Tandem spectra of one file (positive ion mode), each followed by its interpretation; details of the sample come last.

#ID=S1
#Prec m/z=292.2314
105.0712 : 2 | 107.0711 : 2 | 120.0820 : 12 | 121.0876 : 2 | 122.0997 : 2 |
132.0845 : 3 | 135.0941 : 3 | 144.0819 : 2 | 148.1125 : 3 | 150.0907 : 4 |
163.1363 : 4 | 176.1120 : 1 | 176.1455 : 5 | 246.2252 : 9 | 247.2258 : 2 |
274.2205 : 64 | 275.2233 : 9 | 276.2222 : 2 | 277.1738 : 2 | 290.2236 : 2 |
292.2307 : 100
Mass differences fit H2O to 274.2205, CH2O2 to 246.2252. Formula candidates: C15H34NO2S+, score 0.61. Top candidate: [M+H]+ of C15H33NO2S. If C15H34NO2S+: fragments: 274.2205 C15H32NOS+, 246.2252 C14H32NS+, 176.1455 C9H22NS+, 132.0845 C6H14NS+. RT = 284 s

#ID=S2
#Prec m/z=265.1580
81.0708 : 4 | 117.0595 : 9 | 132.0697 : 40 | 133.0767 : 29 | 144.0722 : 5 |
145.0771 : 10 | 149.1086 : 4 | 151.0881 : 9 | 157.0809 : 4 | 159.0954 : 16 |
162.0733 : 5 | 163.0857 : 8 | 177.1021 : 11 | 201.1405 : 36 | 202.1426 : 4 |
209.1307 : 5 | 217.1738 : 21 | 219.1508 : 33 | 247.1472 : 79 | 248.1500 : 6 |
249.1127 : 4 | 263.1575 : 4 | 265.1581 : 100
Mass differences fit H2O to 247.1472, CH2O2 to 219.1508, CH2O2 + H2O to 201.1405. Formula candidates: C12H26O4P+, score 0.53. Top candidate: [M+H]+ of C12H25O4P. If C12H26O4P+: assigned ions: 247.1472 C12H24O3P+, 209.1307 C9H22O3P+, 81.0708 C6H9+. RT = 287 s

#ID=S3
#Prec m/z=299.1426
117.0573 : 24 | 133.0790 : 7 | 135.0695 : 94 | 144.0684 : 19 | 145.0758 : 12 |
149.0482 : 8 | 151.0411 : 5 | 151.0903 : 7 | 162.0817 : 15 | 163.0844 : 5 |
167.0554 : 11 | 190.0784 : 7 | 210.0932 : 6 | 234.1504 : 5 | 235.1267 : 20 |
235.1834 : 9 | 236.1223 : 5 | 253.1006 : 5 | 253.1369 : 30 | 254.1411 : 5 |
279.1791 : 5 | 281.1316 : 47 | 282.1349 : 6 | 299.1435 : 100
Mass differences fit H2O to 281.1316, CH2O2 to 253.1369, CH2O2 + H2O to 235.1267. Formula candidates: C14H23N2O3S+, score 0.63. Top candidate: [M+H]+ of C14H22N2O3S. If C14H23N2O3S+: peaks explained: 281.1316 C14H21N2O2S+, 253.1369 C13H21N2OS+, 253.1006 C12H17N2O2S+, 235.1267 C13H19N2S+, 234.1504 C14H20NO2+, 210.0932 C11H16NOS+, 151.0903 C5H15N2OS+, 151.0411 C5H11O3S+, 145.0758 C9H9N2+, 133.0790 C5H13N2S+. RT = 290 s

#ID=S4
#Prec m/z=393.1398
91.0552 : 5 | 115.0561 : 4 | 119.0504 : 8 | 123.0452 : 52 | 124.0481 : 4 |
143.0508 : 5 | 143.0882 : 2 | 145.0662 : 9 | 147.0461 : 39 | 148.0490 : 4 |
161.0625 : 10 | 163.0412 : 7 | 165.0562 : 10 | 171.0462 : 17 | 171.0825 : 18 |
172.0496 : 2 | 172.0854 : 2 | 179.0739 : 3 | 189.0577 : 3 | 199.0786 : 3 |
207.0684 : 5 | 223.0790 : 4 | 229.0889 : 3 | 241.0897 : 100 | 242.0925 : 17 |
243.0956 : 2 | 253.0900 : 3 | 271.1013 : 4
Formula candidates: C21H21N4O2S+, score 0.10. RT = 299 s

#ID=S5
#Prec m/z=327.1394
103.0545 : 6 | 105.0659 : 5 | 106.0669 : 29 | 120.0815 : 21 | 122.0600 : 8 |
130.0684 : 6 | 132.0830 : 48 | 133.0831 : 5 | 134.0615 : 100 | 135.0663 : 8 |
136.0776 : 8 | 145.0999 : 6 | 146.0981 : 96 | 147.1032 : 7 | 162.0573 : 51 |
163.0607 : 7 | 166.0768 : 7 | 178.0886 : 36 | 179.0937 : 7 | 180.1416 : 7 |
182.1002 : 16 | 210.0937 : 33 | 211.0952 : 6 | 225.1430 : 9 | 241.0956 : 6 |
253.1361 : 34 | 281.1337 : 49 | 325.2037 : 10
Mass differences fit CH2O2 to 281.1337, C2H2O3 to 253.1361. Formula candidates: C15H23N2O4S+, score 0.15. RT = 300 s

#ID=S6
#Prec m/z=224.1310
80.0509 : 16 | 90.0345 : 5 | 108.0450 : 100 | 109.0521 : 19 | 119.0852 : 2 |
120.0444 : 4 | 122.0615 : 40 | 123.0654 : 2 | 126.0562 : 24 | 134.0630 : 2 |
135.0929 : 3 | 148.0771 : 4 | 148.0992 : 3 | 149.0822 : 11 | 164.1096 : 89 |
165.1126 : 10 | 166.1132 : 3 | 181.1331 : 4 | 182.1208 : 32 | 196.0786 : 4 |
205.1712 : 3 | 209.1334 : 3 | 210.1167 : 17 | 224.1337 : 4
Mass differences fit C2H2O to 182.1208, C2H4O2 to 164.1096. Small ions: 126.0562 C6H8NO2+, 80.0509 C5H6N+. Formula candidates: C9H22NO3S+, score 0.27. RT = 301 s

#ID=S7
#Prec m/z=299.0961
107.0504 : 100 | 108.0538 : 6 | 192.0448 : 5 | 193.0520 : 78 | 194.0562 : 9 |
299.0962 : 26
Formula candidates: C15H15N4OS+, score 0.62. Top candidate: [M+H]+ of C15H14N4OS. RT = 306 s

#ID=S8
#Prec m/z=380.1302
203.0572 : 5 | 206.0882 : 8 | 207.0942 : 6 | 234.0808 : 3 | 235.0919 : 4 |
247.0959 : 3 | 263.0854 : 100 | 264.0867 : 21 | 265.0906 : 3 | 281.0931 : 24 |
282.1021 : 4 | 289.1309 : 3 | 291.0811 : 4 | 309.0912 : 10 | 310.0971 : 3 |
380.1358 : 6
Formula candidates: C17H22N3O5S+, score 0.09. RT = 306 s

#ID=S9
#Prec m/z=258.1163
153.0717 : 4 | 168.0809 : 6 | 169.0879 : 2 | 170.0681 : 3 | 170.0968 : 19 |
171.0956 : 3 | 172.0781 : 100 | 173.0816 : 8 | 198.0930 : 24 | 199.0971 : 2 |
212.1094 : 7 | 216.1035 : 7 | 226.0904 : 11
Mass differences fit CH4O to 226.0904, C2H4O2 to 198.0930. Formula candidates: C12H20NO3S+, score 0.69. Top candidate: [M+H]+ of C12H19NO3S. If C12H20NO3S+: fragments: 226.0904 C11H16NO2S+, 216.1035 C10H18NO2S+, 212.1094 C11H18NOS+, 198.0930 C10H16NOS+, 172.0781 C8H14NOS+, 170.0968 C12H12N+, 168.0809 C12H10N+, 153.0717 C9H13S+. RT = 310 s

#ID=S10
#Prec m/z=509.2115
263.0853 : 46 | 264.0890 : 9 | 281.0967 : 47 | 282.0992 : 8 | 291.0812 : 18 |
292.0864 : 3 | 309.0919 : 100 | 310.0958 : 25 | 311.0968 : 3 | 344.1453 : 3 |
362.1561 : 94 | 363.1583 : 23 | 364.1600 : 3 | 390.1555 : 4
Formula candidates: C24H33N2O10+, score 0.26. RT = 312 s

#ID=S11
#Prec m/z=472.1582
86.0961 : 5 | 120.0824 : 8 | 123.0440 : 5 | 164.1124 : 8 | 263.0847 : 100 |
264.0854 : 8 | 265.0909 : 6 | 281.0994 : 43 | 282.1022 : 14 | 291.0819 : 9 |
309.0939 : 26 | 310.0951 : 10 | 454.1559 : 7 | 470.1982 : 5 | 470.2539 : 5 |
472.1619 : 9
Small ions: 86.0961 C5H12N+. Formula candidates: C28H26NO4S+, score 0.13. RT = 316 s

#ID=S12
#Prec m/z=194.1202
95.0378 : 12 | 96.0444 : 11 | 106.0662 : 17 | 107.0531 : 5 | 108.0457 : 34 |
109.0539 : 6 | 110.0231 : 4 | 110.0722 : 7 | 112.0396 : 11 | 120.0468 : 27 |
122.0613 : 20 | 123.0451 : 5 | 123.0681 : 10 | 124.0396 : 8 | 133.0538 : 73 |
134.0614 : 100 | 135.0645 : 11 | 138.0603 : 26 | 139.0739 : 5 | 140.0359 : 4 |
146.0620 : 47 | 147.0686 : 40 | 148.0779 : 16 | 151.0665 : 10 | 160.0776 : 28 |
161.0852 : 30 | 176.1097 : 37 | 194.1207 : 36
Mass differences fit H2O to 176.1097, C2H6O to 148.0779. Formula candidates: C8H20NO2S+, score 0.66. Top candidate: [M+H]+ of C8H19NO2S. If C8H20NO2S+: fragment formulas: 176.1097 C8H18NOS+, 160.0776 C7H14NOS+, 148.0779 C6H14NOS+, 146.0620 C6H12NOS+, 134.0614 C5H12NOS+, 123.0451 C4H11O2S+, 122.0613 C4H12NOS+, 120.0468 C4H10NOS+, 108.0457 C3H10NOS+, 107.0531 C4H11OS+. RT = 319 s

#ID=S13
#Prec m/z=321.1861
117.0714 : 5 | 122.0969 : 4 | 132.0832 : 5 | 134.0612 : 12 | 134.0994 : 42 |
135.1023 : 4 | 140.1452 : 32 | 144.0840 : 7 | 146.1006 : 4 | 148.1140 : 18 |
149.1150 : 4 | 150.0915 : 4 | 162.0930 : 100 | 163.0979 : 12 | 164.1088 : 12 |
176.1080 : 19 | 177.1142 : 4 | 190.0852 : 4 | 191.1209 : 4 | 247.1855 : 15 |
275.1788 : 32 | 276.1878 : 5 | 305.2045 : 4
Mass differences fit CH2O2 to 275.1788, C2H2O3 to 247.1855. RT = 335 s

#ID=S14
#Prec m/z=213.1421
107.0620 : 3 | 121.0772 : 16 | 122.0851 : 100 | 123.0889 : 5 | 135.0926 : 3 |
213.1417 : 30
Formula candidates: C11H21N2S+, score 0.77. Top candidate: [M+H]+ of C11H20N2S. RT = 339 s

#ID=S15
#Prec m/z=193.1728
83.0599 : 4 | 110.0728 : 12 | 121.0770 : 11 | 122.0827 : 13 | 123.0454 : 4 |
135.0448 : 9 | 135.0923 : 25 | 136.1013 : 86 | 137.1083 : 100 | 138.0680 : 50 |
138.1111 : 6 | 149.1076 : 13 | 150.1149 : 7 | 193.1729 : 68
Mass differences fit C4H8 to 137.1083. Small ions: 137.1083 C8H13N2+. RT = 339 s

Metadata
Source given for the study: food metagenome
MS platform: maXis
Sample: setting: solid material, frozen; method: C18 reverse phase UHPLC, ESI positive, Bruker maXis impact HD; material: Chocolate_syrup_thin_type; extract: ethanol-water (19:1); food category: food_source_plant
Study: GFOP - Food - Beverage - Data set 1
Keywords: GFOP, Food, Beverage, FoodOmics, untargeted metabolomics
